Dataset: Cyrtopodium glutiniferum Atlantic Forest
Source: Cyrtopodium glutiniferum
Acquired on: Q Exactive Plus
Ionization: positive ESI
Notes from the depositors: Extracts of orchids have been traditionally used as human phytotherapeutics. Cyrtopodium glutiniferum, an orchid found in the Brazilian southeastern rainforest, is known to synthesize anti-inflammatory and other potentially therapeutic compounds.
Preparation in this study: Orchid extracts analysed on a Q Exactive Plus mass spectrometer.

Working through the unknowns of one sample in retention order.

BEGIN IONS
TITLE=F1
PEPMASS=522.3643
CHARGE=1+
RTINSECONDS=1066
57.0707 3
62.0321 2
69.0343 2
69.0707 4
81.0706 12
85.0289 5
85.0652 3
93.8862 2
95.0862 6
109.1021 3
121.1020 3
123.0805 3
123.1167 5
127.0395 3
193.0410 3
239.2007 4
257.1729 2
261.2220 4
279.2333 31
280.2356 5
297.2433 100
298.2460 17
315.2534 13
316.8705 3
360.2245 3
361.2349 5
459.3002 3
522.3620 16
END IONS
Small ions: 95.0862 C7H11+, 85.0289 C4H5O2+, 81.0706 C6H9+.

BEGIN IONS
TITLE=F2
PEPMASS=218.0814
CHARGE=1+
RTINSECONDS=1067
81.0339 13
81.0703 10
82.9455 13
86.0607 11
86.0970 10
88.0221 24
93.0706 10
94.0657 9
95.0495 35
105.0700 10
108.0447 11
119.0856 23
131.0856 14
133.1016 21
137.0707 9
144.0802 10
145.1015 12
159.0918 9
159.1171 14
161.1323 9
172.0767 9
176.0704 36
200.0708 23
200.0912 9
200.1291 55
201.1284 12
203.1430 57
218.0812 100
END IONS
Best ion formula, uncertain: C12H12NO3+. This scan alone may not settle the call.

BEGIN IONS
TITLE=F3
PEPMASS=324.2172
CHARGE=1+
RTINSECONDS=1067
67.0550 17 C5H7+
69.0708 22 C5H9+
79.0549 14 C6H7+
80.0503 18 C5H6N+
81.0707 25 C6H9+
83.0498 25 C5H7O+
86.0972 100 C5H12N+
91.0546 13 C7H7+
93.0705 31 C7H9+
95.0865 19 C7H11+
97.1017 17 C7H13+
105.0704 16 C8H9+
107.0863 20 C8H11+
109.0652 14 C7H9O+
109.1017 13 C8H13+
125.0965 17 C8H13O+
132.1025 24 C6H14NO2+
133.1015 23 C10H13+
136.1123 13 C9H14N+
147.1171 16 C11H15+
151.1123 71 C10H15O+
204.1388 13 C13H18NO+
278.2122 32 C17H28NO2+ (CH2O2 lost)
288.1964 13 C18H26NO2+ (2 H2O lost)
289.1791 39
306.2083 29 C18H28NO3+ (H2O lost)
307.1884 40
324.2187 65 precursor
END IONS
[M+H]+ of C18H29NO4; a weak lead is JA-L-Ile, CCC=CCC1C(=O)CCC1CC(=O)NC(C(=O)O)C(C)CC or something close to it. Likely class: Carboxylic acids and derivatives. Confidence 0.54.
Structure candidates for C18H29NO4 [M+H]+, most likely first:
- JA-L-Ile, CCC=CCC1C(=O)CCC1CC(=O)NC(C(=O)O)C(C)CC, p=54%
- CCC=CCC1C(=O)CCC1CC(=O)NC(CC(C)C)C(=O)O, p=7%
- none of these, p=39%

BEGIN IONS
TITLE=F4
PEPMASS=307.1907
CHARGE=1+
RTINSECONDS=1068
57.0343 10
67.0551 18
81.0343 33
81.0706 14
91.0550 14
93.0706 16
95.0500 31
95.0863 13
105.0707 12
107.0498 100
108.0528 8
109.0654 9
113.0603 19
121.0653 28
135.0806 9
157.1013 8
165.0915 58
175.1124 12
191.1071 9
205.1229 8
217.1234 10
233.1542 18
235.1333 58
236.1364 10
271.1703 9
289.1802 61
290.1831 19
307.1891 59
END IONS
Neutral losses: H2O to 289.1802. Small ions: 121.0653 C8H9O+, 113.0603 C6H9O2+, 109.0654 C7H9O+, 107.0498 C7H7O+, 105.0707 C8H9+, 95.0863 C7H11+, 95.0500 C6H7O+, 93.0706 C7H9+, 91.0550 C7H7+, 81.0706 C6H9+, 81.0343 C5H5O+.

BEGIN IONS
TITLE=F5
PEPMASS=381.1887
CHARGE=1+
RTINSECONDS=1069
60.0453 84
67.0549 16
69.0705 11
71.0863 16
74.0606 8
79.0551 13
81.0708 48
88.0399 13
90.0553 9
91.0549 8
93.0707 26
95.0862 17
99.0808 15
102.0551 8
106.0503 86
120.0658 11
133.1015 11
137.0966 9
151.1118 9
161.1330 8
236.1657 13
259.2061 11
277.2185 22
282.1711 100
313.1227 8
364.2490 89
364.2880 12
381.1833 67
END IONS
Small ions: 161.1330 C12H17+, 137.0966 C9H13O+, 133.1015 C10H13+, 120.0658 C4H10NO3+, 106.0503 C3H8NO3+, 102.0551 C4H8NO2+, 99.0808 C6H11O+, 95.0862 C7H11+, 93.0707 C7H9+, 91.0549 C7H7+, 90.0553 C3H8NO2+, 88.0399 C3H6NO2+, 79.0551 C6H7+, 74.0606 C3H8NO+, 71.0863 C5H11+, 69.0705 C5H9+, 67.0549 C5H7+.

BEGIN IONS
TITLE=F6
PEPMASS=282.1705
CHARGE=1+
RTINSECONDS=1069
57.0344 3 C3H5O+
60.0453 28 C2H6NO+
67.0551 9 C5H7+
69.0706 6 C5H9+
79.0549 6 C6H7+
81.0707 16 C6H9+
89.0605 36
91.0549 6 C7H7+
93.0705 9 C7H9+
95.0864 9 C7H11+
96.0452 5 C5H6NO+
107.0860 5 C8H11+
109.1018 5 C8H13+
114.9619 37
119.0861 5 C9H11+
121.1020 5 C9H13+
133.0864 20
133.1019 3 C10H13+
135.1172 6 C10H15+
147.1170 6 C11H15+
149.1330 6 C11H17+
171.0243 9
177.1124 5
236.1652 21 C14H22NO2+ (CH2O2 lost)
237.1684 5
254.1763 3 C14H24NO3+ (CO lost)
265.1814 5
282.1711 100 precursor
END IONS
Ion formula C15H24NO4+; adduct and structure open. Confidence 0.99.

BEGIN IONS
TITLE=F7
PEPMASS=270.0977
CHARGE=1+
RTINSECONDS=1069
55.0551 4 C4H7+
67.0551 8 C5H7+
69.0706 6 C5H9+
81.0343 15 C5H5O+
81.0705 9 C6H9+
83.0863 4 C6H11+
85.0290 14 C4H5O2+
91.0546 4 C7H7+
95.0861 9 C7H11+
97.0653 7 C6H9O+
107.0859 5 C8H11+
109.0287 6 C6H5O2+
110.0605 6 C6H8NO+
123.1177 4 C9H15+
126.0554 52 C6H8NO2+
135.0033 24
158.1547 14
163.0606 5 C6H11O5+
175.0876 5
189.1030 6
207.0664 7 C11H11O4+ (CH5NO2 lost)
207.1142 5
225.1236 5
235.1086 6
252.0870 9 C12H14NO5+ (H2O lost)
252.2037 5
253.1189 7
270.0972 100 precursor
END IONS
Best ion formula, uncertain: C12H16NO6+. Confidence 0.58.

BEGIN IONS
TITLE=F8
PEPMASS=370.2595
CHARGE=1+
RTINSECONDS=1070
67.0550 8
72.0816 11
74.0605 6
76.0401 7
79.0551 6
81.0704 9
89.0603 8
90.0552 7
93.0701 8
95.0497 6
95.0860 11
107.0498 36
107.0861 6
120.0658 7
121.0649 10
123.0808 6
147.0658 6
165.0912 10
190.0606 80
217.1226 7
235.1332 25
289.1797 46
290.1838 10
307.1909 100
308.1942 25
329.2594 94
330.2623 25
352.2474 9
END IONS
Best ion formula, uncertain: C20H36NO5+.
